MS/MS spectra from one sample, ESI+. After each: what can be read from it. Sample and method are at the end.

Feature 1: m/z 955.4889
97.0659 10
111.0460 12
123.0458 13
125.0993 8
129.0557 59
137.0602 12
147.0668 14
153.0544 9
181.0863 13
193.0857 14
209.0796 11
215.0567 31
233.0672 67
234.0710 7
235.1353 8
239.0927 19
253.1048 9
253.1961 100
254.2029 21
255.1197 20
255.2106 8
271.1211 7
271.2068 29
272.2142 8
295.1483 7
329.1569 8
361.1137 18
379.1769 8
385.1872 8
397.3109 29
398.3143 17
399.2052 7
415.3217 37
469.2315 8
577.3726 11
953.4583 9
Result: Small ions: 129.0557 C6H9O3+, 97.0659 C6H9O+. No formula scored well. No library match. tR 400 s.

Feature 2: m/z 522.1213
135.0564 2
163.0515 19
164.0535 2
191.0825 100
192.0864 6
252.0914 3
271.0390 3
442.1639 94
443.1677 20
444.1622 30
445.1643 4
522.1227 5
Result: Ion C22H25ClN5O6S+, likely [M+H]+ of C22H24ClN5O6S; structure open. tR 237 s.

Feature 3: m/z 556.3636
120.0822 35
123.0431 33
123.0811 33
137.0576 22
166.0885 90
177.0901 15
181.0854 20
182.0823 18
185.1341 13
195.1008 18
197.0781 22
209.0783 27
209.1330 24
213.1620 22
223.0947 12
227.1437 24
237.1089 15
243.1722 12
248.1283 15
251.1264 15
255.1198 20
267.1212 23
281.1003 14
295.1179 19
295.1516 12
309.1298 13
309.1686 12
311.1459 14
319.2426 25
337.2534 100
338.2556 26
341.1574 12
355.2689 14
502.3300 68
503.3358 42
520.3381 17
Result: [M+H]+ of C33H49NO6; probably Phe-CA, CC(CCC(=O)NC(Cc1ccccc1)C(=O)O)C1CCC2C3C(O)CC4CC(O)CCC4(C)C3CC(O)C12C or a near isomer. tR 365 s.

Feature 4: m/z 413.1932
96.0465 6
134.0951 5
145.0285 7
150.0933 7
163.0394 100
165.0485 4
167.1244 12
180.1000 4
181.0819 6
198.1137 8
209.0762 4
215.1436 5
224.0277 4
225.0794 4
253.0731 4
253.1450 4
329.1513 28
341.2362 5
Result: Ion C19H29N2O8+, likely [M+H]+ of C19H28N2O8; structure open. tR 54 s.
Peak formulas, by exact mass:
145.0285 C9H5O2+
150.0933 C9H12NO+
163.0394 C9H7O3+
198.1137 C10H16NO3+
215.1436 C15H19O+ (loss of C4H10N2O7)
253.0731 C12H13O6+ (loss of C7H16N2O2)
253.1450 C14H21O4+ (loss of C5H8N2O4)
329.1513 C18H21N2O4+ (loss of CH8O4)
Structure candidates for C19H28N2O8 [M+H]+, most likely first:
O=C(C=Cc1ccc(O)c(O)c1)NCCCCNCC(=O)C(O)C(O)C(O)CO (in silico) (0.15)
none of these (0.85)

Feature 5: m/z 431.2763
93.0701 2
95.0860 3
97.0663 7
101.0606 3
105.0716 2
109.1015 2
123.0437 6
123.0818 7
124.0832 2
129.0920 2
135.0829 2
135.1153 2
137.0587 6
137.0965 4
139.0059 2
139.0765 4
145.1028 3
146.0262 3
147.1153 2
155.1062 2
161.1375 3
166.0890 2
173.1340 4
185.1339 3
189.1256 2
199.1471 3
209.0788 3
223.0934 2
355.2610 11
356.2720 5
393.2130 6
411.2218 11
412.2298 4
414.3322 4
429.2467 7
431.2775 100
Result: Small ions: 173.1340 C13H17+, 145.1028 C11H13+, 129.0920 C7H13O2+, 109.1015 C8H13+, 101.0606 C5H9O2+, 95.0860 C7H11+, 93.0701 C7H9+. No formula scored well. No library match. tR 305 s.

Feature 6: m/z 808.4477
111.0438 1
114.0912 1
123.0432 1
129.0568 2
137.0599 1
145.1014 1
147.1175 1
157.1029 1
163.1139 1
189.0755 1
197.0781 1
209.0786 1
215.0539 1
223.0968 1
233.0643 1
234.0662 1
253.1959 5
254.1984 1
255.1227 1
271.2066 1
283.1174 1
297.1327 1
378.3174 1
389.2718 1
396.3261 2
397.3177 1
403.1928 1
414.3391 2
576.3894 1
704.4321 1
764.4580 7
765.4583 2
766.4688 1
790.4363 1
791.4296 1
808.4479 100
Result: Small ions: 157.1029 C12H13+, 147.1175 C11H15+. No formula scored well. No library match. tR 296 s.

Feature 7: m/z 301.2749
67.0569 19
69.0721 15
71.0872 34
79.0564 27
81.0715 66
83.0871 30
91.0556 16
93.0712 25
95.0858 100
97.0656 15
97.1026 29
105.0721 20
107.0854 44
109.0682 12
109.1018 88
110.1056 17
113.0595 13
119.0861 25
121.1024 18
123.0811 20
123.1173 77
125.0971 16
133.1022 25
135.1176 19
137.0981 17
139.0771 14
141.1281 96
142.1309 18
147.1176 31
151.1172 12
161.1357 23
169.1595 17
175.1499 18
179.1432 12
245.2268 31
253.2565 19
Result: Ion formula probably C18H37O3+. tR 466 s.
Peak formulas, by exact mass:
81.0715 C6H9+
91.0556 C7H7+
93.0712 C7H9+
95.0858 C7H11+
97.0656 C6H9O+
97.1026 C7H13+
107.0854 C8H11+ (loss of C10H26O3)
109.1018 C8H13+ (loss of C10H24O3)
113.0595 C6H9O2+ (loss of C12H28O)
119.0861 C9H11+ (loss of C9H26O3)
123.1173 C9H15+ (loss of C9H22O3)
125.0971 C8H13O+ (loss of C10H24O2)
133.1022 C10H13+ (loss of C8H24O3)
135.1176 C10H15+ (loss of C8H22O3)
137.0981 C9H13O+ (loss of C9H24O2)
141.1281 C9H17O+ (loss of C9H20O2)
147.1176 C11H15+ (loss of C7H22O3)
169.1595 C11H21O+ (loss of C7H16O2)
Structure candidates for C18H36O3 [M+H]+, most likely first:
9-hydroxynonyl nonanoate, CCCCCCCCC(=O)OCCCCCCCCCO (0.04)
7-hydroxyoctadecanoic acid, CCCCCCCCCCCC(O)CCCCCC(=O)O (0.04)
10(S)-Hydroxyoctadecanoic acid, CCCCCCCCC(O)CCCCCCCCC(=O)O (0.04)
none of these (0.88)

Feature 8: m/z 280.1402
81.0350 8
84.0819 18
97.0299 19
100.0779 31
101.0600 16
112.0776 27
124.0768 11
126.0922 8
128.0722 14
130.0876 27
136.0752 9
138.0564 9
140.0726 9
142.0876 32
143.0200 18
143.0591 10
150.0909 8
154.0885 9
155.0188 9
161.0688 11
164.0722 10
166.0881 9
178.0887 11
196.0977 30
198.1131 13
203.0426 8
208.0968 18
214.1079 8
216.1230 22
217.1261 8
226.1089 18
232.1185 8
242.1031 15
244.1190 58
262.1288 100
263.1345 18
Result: Ion C11H22NO7+, likely [M+H]+ of C11H21NO7; structure open. tR 16 s.
Peak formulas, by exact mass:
81.0350 C5H5O+ (loss of C6H17NO6)
84.0819 C5H10N+ (loss of C6H12O7)
97.0299 C5H5O2+ (loss of C6H17NO5)
101.0600 C5H9O2+ (loss of C6H13NO5)
124.0768 C7H10NO+ (loss of C4H12O6)
126.0922 C7H12NO+ (loss of C4H10O6)
128.0722 C6H10NO2+ (loss of C5H12O5)
130.0876 C6H12NO2+ (loss of C5H10O5)
138.0564 C7H8NO2+ (loss of C4H14O5)
140.0726 C7H10NO2+ (loss of C4H12O5)
142.0876 C7H12NO2+ (loss of C4H10O5)
143.0200 C2H7O7+ (loss of C9H15N)
155.0188 C3H7O7+ (loss of C8H15N)
164.0722 C9H10NO2+ (loss of C2H12O5)
166.0881 C9H12NO2+ (loss of C2H10O5)
196.0977 C10H14NO3+ (loss of CH8O4)
198.1131 C10H16NO3+ (loss of CH6O4)
214.1079 C10H16NO4+ (loss of CH6O3)
226.1089 C11H16NO4+ (loss of 3 H2O)
244.1190 C11H18NO5+ (loss of 2 H2O)

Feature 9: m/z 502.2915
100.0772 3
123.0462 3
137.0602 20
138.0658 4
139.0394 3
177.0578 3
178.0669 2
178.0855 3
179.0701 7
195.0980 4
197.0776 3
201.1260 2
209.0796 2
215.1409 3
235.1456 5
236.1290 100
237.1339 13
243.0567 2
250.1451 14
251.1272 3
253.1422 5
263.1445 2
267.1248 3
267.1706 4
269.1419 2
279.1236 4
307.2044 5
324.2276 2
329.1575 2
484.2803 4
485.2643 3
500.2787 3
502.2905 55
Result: Formula candidates: C27H40N3O6+ (score 0.79, explains 89%). Top candidate: [M+H]+ of C27H39N3O6. If C27H40N3O6+: fragment formulas: 307.2044 C17H27N2O3+, 253.1422 C9H21N2O6+, 250.1451 C14H20NO3+, 236.1290 C13H18NO3+, 235.1456 C13H19N2O2+. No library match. tR 228 s.

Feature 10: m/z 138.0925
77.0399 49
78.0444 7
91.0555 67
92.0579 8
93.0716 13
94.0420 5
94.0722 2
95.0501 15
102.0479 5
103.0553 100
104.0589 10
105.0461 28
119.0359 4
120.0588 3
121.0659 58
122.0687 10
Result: Mass differences fit NH3 to 121.0659, H2O + NH3 to 103.0553, CH3NO to 93.0716. Small ions: 121.0659 C8H9O+, 95.0501 C6H7O+, 91.0555 C7H7+. Possible markers: 91.0555 (benzyl or tropylium). No formula scored well. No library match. tR 22 s.

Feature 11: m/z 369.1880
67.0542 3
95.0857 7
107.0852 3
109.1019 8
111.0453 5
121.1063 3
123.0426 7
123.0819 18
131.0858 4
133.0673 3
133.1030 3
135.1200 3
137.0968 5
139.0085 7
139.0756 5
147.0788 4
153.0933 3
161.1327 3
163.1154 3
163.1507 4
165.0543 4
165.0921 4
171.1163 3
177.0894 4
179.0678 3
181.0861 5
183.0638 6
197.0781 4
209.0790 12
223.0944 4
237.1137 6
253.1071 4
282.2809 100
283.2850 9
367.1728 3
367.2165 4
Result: Small ions: 111.0453 C6H7O2+, 109.1019 C8H13+, 95.0857 C7H11+. No formula scored well. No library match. tR 424 s.

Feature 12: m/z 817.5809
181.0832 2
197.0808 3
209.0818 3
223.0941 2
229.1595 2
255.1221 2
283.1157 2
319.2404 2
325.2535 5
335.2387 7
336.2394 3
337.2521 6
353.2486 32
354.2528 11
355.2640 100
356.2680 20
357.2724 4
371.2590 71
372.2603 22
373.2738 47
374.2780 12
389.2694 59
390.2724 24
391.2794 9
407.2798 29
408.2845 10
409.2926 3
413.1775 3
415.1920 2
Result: Ion formula C48H81O10+; adduct and structure open. tR 308 s.

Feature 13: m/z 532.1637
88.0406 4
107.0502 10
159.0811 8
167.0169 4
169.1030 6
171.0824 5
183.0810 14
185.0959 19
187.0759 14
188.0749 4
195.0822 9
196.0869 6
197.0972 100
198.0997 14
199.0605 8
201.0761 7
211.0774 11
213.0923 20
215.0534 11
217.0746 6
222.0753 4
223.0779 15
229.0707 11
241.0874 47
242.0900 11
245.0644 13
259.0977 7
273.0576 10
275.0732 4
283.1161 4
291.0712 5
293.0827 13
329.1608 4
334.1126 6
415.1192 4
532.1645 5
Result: Ion formula probably C26H30NO9S+. tR 234 s.
Peak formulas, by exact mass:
88.0406 C3H6NO2+
107.0502 C7H7O+
159.0811 C11H11O+
167.0169 C8H7O2S+
169.1030 C13H13+
171.0824 C12H11O+
183.0810 C13H11O+
187.0759 C12H11O2+
188.0749 C8H14NO2S+
195.0822 C14H11O+
197.0972 C14H13O+
211.0774 C14H11O2+
213.0923 C14H13O2+
215.0534 C13H11OS+
223.0779 C15H11O2+
229.0707 C14H13OS+
241.0874 C15H13O3+
245.0644 C14H13O2S+
259.0977 C15H15O4+
275.0732 C18H11O3+
283.1161 C18H19OS+
291.0712 C15H15O4S+
293.0827 C18H13O4+
334.1126 C17H20NO4S+ (loss of C9H10O5)
415.1192 C25H19O6+ (loss of CH11NO3S)
532.1645 precursor

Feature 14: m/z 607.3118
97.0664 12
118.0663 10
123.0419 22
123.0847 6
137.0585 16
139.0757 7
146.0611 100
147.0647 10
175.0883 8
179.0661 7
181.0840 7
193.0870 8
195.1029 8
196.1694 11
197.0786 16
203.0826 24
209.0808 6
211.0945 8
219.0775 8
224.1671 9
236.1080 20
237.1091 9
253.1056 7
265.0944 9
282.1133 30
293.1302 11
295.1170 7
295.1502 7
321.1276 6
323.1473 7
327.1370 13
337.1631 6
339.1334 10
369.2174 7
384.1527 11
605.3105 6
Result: Small ions: 118.0663 C8H8N+. No formula scored well. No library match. tR 372 s.

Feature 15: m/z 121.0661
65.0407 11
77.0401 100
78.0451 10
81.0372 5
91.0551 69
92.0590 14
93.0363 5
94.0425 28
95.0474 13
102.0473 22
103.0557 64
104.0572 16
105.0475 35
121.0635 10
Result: Mass differences fit H2O to 103.0557, CH2O to 91.0551. Small ions: 103.0557 C8H7+, 91.0551 C7H7+. Possible markers: 91.0551 (benzyl or tropylium). No formula scored well. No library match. tR 21 s.

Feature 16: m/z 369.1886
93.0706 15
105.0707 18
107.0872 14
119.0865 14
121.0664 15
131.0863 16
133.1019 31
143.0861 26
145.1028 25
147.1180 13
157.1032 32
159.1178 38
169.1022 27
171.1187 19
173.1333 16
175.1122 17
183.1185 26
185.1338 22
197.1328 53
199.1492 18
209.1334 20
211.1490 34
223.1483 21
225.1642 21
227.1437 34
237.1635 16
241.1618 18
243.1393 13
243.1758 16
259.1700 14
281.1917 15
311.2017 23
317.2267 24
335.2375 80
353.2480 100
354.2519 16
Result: Small ions: 173.1333 C13H17+, 171.1187 C13H15+, 169.1022 C13H13+, 159.1178 C12H15+, 147.1180 C11H15+, 145.1028 C11H13+, 143.0861 C11H11+, 133.1019 C10H13+, 131.0863 C10H11+, 121.0664 C8H9O+, 119.0865 C9H11+, 105.0707 C8H9+, 93.0706 C7H9+. No formula scored well. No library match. tR 323 s.

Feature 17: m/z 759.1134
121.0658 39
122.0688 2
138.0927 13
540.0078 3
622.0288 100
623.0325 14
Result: Small ions: 138.0927 C8H12NO+, 121.0658 C8H9O+. No formula scored well. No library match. tR 23 s.

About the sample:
Study organism: Homo sapiens
Mass spectrometer: maXis
Method: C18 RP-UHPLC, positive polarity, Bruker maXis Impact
Extract: ethanol
Data set: CIAO C18-LC-MS/MS Positive Polarity
